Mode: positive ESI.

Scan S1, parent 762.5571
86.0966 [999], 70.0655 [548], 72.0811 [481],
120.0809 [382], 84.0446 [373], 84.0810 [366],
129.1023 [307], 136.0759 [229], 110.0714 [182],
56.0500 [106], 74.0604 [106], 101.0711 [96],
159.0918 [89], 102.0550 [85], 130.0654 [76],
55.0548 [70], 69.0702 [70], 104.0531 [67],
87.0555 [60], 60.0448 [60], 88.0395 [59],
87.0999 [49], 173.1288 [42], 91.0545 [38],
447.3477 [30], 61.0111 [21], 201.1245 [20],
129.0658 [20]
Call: Fragments with one fitting formula: 159.0918 C10H11N2+, 136.0759 C8H10NO+, 130.0654 C9H8N+, 129.1023 C6H13N2O+, 120.0809 C8H10N+, 110.0714 C5H8N3+, 102.0550 C4H8NO2+, 101.0711 C4H9N2O+, 88.0395 C3H6NO2+, 87.0555 C3H7N2O+, 86.0966 C5H12N+, 84.0810 C5H10N+, 84.0446 C4H6NO+, 74.0604 C3H8NO+, 72.0811 C4H10N+, 70.0655 C4H8N+, 69.0702 C5H9+, 60.0448 C2H6NO+, 56.0500 C3H6N+, 55.0548 C4H7+. Often a marker: 136.0759 (tyrosine immonium), 120.0809 (phenylalanine immonium), 110.0714 (histidine immonium); isomers are possible. Formula: undetermined. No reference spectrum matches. Elutes at 4.8 min.
